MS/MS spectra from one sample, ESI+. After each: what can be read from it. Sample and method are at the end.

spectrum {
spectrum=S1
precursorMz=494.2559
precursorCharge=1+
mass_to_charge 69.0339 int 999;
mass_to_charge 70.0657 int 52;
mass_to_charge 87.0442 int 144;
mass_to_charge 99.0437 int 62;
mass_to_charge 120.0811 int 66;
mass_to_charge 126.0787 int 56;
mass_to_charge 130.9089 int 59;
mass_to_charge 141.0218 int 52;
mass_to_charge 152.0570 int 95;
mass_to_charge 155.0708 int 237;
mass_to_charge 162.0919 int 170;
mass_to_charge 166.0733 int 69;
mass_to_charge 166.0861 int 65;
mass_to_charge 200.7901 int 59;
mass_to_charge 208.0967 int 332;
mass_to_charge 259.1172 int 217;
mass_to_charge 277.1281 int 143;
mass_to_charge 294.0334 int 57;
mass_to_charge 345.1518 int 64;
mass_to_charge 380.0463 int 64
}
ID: By mass alone: 155.0708 C8H11O3+, 120.0811 C8H10N+, 87.0442 C4H7O2+, 70.0657 C4H8N+, 69.0339 C4H5O+. No formula scored well. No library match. Retention 536 s.

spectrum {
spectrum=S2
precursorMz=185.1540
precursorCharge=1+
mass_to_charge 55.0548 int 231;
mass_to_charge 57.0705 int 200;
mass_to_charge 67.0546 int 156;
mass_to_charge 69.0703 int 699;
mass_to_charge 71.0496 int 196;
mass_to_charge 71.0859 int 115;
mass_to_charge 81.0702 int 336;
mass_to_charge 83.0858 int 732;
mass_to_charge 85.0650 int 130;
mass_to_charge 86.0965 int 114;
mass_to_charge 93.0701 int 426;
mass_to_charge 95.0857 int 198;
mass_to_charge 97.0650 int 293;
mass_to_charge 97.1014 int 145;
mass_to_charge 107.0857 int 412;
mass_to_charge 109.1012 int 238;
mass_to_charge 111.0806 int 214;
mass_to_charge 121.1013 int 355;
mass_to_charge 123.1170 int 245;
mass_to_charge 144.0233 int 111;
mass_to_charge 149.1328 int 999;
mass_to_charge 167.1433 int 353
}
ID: Precursor loses H2O to 167.1433, 2 H2O to 149.1328. By mass alone: 167.1433 C11H19O+, 123.1170 C9H15+, 111.0806 C7H11O+, 109.1012 C8H13+, 97.1014 C7H13+, 97.0650 C6H9O+, 95.0857 C7H11+, 85.0650 C5H9O+, 83.0858 C6H11+, 81.0702 C6H9+, 71.0859 C5H11+, 71.0496 C4H7O+, 69.0703 C5H9+, 67.0546 C5H7+, 57.0705 C4H9+, 55.0548 C4H7+. No formula scored well. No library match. Retention 539 s.

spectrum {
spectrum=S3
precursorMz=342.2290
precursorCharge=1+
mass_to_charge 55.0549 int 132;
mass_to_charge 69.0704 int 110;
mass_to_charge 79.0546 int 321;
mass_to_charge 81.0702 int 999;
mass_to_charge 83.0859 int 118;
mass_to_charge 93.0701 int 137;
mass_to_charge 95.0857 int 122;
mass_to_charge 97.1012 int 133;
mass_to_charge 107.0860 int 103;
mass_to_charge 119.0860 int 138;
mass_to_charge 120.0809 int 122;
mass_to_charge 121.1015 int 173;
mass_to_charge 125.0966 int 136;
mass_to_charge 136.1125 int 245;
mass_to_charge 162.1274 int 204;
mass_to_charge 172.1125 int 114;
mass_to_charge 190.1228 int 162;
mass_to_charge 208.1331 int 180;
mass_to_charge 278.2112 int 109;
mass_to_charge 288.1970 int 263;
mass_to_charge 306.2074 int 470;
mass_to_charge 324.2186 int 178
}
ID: Best ion formula, uncertain: C18H32NO5+. Retention 541 s.
Assigned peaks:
324.2186: C18H30NO4+ (loss of H2O)
306.2074: C18H28NO3+ (loss of 2 H2O)
288.1970: C18H26NO2+ (loss of 3 H2O)
278.2112: C17H28NO2+ (loss of CH2O2 + H2O)
208.1331: C12H18NO2+
172.1125: C12H14N+
162.1274: C11H16N+
136.1125: C9H14N+
125.0966: C8H13O+
121.1015: C9H13+
120.0809: C8H10N+
119.0860: C9H11+
107.0860: C8H11+
97.1012: C7H13+
95.0857: C7H11+
93.0701: C7H9+
83.0859: C6H11+
81.0702: C6H9+
79.0546: C6H7+
69.0704: C5H9+
55.0549: C4H7+

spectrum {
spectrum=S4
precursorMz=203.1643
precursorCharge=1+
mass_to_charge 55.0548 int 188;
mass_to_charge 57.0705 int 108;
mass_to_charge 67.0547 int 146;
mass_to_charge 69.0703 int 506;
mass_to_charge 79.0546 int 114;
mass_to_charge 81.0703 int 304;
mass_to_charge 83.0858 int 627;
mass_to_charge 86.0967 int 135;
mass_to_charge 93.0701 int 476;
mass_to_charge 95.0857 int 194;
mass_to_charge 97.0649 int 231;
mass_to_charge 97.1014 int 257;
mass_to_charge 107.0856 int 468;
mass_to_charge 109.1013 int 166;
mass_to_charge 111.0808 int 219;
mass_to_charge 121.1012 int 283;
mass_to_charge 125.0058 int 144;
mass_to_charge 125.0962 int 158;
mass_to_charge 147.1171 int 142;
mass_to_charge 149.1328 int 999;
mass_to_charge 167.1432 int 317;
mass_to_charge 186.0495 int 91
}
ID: Precursor loses 2 H2O to 167.1432, 3 H2O to 149.1328. By mass alone: 97.1014 C7H13+, 83.0858 C6H11+, 69.0703 C5H9+, 57.0705 C4H9+, 55.0548 C4H7+. No formula scored well. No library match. Retention 541 s.

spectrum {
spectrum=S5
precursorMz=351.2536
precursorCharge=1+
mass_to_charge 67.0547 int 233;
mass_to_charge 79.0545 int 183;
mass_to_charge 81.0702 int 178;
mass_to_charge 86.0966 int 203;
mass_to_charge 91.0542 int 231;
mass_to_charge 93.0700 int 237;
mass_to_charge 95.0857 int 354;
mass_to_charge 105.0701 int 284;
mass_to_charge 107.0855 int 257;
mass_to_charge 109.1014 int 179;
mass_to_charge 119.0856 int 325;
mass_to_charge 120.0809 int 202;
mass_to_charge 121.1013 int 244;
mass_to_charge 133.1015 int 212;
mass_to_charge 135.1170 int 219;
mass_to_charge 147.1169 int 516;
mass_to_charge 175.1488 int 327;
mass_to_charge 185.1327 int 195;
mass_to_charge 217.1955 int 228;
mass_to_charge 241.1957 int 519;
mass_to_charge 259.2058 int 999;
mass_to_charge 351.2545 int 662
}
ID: By mass alone: 147.1169 C11H15+, 135.1170 C10H15+, 133.1015 C10H13+, 121.1013 C9H13+, 120.0809 C8H10N+, 119.0856 C9H11+, 109.1014 C8H13+, 107.0855 C8H11+, 105.0701 C8H9+, 95.0857 C7H11+, 93.0700 C7H9+, 91.0542 C7H7+, 86.0966 C5H12N+, 81.0702 C6H9+, 79.0545 C6H7+, 67.0547 C5H7+. No formula scored well. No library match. Retention 542 s.

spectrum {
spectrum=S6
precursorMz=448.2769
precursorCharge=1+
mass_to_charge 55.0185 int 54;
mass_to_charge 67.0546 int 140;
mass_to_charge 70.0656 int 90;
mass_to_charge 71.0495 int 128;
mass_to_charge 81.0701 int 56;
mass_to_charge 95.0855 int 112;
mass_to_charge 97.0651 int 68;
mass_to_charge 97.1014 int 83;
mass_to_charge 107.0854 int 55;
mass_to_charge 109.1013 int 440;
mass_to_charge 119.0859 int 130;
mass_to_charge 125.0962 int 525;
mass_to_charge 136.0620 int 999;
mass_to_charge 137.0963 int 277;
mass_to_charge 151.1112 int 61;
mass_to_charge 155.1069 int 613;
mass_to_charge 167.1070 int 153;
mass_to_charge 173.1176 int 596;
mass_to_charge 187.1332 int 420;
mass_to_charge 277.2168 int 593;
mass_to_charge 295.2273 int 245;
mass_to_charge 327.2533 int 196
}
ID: Best ion formula, uncertain: C18H42NO11+. This spectrum alone may not be enough to confirm it. Retention 543 s.
Assigned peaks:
187.1332: C10H19O3+
173.1176: C9H17O3+
167.1070: C10H15O2+
155.1069: C9H15O2+
151.1112: C10H15O+
137.0963: C9H13O+
125.0962: C8H13O+
119.0859: C9H11+
109.1013: C8H13+
107.0854: C8H11+
97.1014: C7H13+
97.0651: C6H9O+
95.0855: C7H11+
81.0701: C6H9+
71.0495: C4H7O+
67.0546: C5H7+
55.0185: C3H3O+

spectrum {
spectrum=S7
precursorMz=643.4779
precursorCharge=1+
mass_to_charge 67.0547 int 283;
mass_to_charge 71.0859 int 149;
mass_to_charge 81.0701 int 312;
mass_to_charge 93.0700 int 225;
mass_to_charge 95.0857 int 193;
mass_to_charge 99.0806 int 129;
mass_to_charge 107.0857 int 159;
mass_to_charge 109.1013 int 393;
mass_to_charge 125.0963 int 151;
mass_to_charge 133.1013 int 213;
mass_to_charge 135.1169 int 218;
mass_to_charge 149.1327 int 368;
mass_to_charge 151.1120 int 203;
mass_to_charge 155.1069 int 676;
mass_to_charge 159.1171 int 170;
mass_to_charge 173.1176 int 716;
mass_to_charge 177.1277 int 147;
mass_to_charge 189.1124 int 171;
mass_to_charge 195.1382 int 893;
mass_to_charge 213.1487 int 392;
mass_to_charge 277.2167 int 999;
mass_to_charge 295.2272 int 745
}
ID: Best ion formula, uncertain: C36H67O9+. This ion alone may not settle the call. Retention 549 s.
Assigned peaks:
295.2272: C18H31O3+
277.2167: C18H29O2+
213.1487: C12H21O3+
195.1382: C12H19O2+
189.1124: C9H17O4+
177.1277: C12H17O+
173.1176: C9H17O3+
159.1171: C12H15+
155.1069: C9H15O2+
151.1120: C10H15O+
149.1327: C11H17+
135.1169: C10H15+
133.1013: C10H13+
125.0963: C8H13O+
109.1013: C8H13+
107.0857: C8H11+
99.0806: C6H11O+
95.0857: C7H11+
93.0700: C7H9+
81.0701: C6H9+
71.0859: C5H11+
67.0547: C5H7+

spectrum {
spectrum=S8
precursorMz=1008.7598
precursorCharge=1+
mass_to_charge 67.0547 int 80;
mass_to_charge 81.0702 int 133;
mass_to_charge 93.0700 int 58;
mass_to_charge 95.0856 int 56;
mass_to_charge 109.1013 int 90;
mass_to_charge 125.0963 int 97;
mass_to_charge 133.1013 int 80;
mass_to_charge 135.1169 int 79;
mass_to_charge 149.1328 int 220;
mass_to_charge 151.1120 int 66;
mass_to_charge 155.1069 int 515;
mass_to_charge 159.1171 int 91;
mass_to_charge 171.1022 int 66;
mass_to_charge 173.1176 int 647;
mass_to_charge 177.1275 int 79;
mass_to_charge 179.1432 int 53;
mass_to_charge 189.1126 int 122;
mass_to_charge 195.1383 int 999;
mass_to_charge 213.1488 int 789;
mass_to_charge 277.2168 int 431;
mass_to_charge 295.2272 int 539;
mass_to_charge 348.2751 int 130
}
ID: By mass alone: 173.1176 C9H17O3+, 171.1022 C9H15O3+, 159.1171 C12H15+, 155.1069 C9H15O2+, 151.1120 C10H15O+, 149.1328 C11H17+, 135.1169 C10H15+, 133.1013 C10H13+, 125.0963 C8H13O+, 109.1013 C8H13+, 95.0856 C7H11+, 93.0700 C7H9+, 81.0702 C6H9+, 67.0547 C5H7+. No formula scored well. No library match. Retention 552 s.

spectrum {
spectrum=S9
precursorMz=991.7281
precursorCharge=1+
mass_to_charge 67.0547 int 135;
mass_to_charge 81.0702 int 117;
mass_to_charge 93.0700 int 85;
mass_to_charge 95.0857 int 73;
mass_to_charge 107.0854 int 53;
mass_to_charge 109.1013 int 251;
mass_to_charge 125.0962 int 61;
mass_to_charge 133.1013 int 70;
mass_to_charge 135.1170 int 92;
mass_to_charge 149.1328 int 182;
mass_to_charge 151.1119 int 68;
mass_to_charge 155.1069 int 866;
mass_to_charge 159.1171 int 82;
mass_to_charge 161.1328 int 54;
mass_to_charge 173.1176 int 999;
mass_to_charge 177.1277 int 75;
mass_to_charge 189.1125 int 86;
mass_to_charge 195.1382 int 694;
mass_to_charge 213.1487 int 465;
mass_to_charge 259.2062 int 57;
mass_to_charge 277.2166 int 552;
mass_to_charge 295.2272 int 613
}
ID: By mass alone: 173.1176 C9H17O3+, 161.1328 C12H17+, 159.1171 C12H15+, 155.1069 C9H15O2+, 151.1119 C10H15O+, 149.1328 C11H17+, 135.1170 C10H15+, 133.1013 C10H13+, 125.0962 C8H13O+, 109.1013 C8H13+, 107.0854 C8H11+, 95.0857 C7H11+, 93.0700 C7H9+, 81.0702 C6H9+, 67.0547 C5H7+. No formula scored well. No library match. Retention 555 s.

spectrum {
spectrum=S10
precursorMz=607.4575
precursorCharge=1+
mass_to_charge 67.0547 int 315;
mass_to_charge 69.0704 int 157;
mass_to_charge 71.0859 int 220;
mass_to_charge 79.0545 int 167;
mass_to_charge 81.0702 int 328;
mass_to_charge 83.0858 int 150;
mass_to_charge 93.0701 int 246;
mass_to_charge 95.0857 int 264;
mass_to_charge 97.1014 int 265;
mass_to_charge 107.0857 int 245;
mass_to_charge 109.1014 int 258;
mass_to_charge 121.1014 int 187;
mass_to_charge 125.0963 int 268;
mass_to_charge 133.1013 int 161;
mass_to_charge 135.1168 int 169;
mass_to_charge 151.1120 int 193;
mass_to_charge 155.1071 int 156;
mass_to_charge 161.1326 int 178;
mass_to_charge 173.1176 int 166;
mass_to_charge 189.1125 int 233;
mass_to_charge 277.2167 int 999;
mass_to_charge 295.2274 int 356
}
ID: Best ion formula, uncertain: C36H63O7+. This ion alone may not settle the call. Retention 556 s.
Assigned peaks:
295.2274: C18H31O3+
277.2167: C18H29O2+
189.1125: C9H17O4+
173.1176: C9H17O3+
161.1326: C12H17+
155.1071: C9H15O2+
151.1120: C10H15O+
135.1168: C10H15+
133.1013: C10H13+
125.0963: C8H13O+
121.1014: C9H13+
109.1014: C8H13+
107.0857: C8H11+
97.1014: C7H13+
95.0857: C7H11+
93.0701: C7H9+
83.0858: C6H11+
81.0702: C6H9+
79.0545: C6H7+
71.0859: C5H11+
69.0704: C5H9+
67.0547: C5H7+

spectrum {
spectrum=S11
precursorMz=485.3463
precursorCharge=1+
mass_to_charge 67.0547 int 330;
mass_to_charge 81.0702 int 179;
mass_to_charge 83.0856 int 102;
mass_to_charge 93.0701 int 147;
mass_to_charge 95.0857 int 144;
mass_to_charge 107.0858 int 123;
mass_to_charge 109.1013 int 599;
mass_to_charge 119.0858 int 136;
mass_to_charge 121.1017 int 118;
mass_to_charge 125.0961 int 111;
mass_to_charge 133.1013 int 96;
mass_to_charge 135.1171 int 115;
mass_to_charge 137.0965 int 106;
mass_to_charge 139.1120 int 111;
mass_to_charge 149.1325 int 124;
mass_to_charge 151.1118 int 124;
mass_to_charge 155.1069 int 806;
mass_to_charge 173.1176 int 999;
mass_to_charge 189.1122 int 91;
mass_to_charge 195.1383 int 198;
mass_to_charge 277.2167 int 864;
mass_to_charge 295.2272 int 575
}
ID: By mass alone: 173.1176 C9H17O3+, 155.1069 C9H15O2+, 151.1118 C10H15O+, 149.1325 C11H17+, 139.1120 C9H15O+, 137.0965 C9H13O+, 135.1171 C10H15+, 133.1013 C10H13+, 125.0961 C8H13O+, 121.1017 C9H13+, 119.0858 C9H11+, 109.1013 C8H13+, 107.0858 C8H11+, 95.0857 C7H11+, 93.0701 C7H9+, 83.0856 C6H11+, 81.0702 C6H9+, 67.0547 C5H7+. Formula candidates: C27H49O7+ (100% of fragment height). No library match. Retention 556 s.

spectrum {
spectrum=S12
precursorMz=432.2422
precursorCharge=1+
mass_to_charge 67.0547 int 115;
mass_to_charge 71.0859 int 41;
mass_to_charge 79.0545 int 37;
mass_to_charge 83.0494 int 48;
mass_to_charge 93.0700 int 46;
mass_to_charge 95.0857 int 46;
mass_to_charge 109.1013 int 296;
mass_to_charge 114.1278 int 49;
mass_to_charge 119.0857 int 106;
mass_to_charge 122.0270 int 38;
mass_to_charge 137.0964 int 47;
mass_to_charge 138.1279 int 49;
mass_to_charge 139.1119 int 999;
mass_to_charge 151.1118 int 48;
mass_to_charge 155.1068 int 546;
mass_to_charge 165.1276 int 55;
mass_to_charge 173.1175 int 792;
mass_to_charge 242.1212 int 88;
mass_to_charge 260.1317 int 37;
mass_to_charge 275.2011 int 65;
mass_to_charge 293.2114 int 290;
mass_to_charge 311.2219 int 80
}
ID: Best ion formula, uncertain: C21H38NO6S+. This ion alone may not settle the call. Retention 559 s.
Assigned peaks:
311.2219: C18H31O4+
293.2114: C18H29O3+
275.2011: C18H27O2+
242.1212: C12H20NO2S+
173.1175: C9H17O3+
165.1276: C11H17O+
155.1068: C9H15O2+
151.1118: C10H15O+
139.1119: C9H15O+
138.1279: C9H16N+
137.0964: C9H13O+
119.0857: C9H11+
114.1278: C7H16N+
109.1013: C8H13+
95.0857: C7H11+
93.0700: C7H9+
83.0494: C5H7O+
71.0859: C5H11+
67.0547: C5H7+

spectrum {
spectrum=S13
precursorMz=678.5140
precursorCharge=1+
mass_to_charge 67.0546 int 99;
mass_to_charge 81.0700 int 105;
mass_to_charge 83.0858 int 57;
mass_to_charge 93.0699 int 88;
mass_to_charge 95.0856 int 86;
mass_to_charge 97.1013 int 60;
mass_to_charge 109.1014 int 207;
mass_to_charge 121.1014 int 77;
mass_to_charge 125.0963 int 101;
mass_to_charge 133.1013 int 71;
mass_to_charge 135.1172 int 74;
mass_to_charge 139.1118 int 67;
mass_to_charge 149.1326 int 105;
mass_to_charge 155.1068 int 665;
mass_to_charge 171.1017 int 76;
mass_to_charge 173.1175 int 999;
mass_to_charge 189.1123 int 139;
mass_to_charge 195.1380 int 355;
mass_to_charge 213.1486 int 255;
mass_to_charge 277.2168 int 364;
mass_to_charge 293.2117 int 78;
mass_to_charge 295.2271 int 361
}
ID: Best ion formula, uncertain: C36H72NO10+. Retention 559 s.
Assigned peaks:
295.2271: C18H31O3+
293.2117: C18H29O3+
277.2168: C18H29O2+
213.1486: C12H21O3+
195.1380: C12H19O2+
189.1123: C9H17O4+
173.1175: C9H17O3+
171.1017: C9H15O3+
155.1068: C9H15O2+
149.1326: C11H17+
139.1118: C9H15O+
135.1172: C10H15+
133.1013: C10H13+
125.0963: C8H13O+
121.1014: C9H13+
109.1014: C8H13+
97.1013: C7H13+
95.0856: C7H11+
93.0699: C7H9+
83.0858: C6H11+
81.0700: C6H9+
67.0546: C5H7+

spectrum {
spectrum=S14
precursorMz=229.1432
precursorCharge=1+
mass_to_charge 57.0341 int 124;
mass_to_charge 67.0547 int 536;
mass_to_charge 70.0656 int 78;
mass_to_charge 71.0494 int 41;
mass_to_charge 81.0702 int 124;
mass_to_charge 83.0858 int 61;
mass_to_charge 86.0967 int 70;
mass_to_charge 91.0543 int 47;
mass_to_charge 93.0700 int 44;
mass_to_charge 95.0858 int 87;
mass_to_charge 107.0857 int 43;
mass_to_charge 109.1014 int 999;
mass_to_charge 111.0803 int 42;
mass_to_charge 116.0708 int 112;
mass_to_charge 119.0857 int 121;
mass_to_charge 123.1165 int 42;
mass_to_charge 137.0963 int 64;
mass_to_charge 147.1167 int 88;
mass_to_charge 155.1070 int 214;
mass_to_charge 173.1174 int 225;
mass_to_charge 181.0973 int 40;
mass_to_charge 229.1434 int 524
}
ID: Composition C12H21O4+; not identified further. A better scan would help confirm this. Retention 559 s.
Assigned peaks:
229.1434: precursor
173.1174: C9H17O3+ (loss of C3H4O)
155.1070: C9H15O2+ (loss of C3H6O2)
147.1167: C11H15+ (loss of CH6O4)
137.0963: C9H13O+ (loss of C3H8O3)
123.1165: C9H15+
119.0857: C9H11+
111.0803: C7H11O+
109.1014: C8H13+
107.0857: C8H11+
95.0858: C7H11+
93.0700: C7H9+
91.0543: C7H7+
83.0858: C6H11+
81.0702: C6H9+
71.0494: C4H7O+
67.0547: C5H7+
57.0341: C3H5O+

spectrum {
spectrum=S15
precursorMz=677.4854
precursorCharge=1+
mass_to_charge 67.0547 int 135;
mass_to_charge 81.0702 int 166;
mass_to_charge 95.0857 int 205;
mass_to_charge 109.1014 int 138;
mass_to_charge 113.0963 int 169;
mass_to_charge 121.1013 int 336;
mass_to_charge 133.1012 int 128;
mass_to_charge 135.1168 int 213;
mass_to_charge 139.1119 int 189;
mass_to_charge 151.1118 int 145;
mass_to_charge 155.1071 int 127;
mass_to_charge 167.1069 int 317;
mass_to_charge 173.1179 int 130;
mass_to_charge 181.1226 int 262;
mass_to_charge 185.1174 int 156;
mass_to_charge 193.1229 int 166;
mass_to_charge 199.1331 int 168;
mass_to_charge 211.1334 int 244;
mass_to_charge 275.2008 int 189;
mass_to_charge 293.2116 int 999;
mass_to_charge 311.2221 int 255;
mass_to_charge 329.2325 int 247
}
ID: Formula candidates: C36H69O11+ (100% of fragment height). The first would be C36H68O11 as [M+H]+. Under C36H69O11+: fragment formulas: 329.2325 C18H33O5+, 311.2221 C18H31O4+, 293.2116 C18H29O3+, 275.2008 C18H27O2+, 211.1334 C12H19O3+, 199.1331 C11H19O3+, 193.1229 C12H17O2+, 185.1174 C10H17O3+, 181.1226 C11H17O2+, 173.1179 C9H17O3+, 167.1069 C10H15O2+, 155.1071 C9H15O2+, 151.1118 C10H15O+, 139.1119 C9H15O+, 135.1168 C10H15+, 133.1012 C10H13+, 121.1013 C9H13+, 113.0963 C7H13O+, 109.1014 C8H13+, 95.0857 C7H11+, 81.0702 C6H9+, 67.0547 C5H7+. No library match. Retention 562 s.

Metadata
Species: Bacteroides thetaiotaomicron
Acquired on: Q Exactive
Preparation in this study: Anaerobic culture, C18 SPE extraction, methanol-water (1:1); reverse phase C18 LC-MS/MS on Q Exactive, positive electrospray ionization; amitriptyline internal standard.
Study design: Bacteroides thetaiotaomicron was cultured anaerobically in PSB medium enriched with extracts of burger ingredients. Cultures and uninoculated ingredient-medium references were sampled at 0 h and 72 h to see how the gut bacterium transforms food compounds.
Sample metadata: treatment: Tomato extract; strain: VPI-5482; extract: C18 SPE, methanol-water (1:1); time: 0 h; medium: PSB; method: C18 reverse phase, positive mode, Q Exactive
Dataset: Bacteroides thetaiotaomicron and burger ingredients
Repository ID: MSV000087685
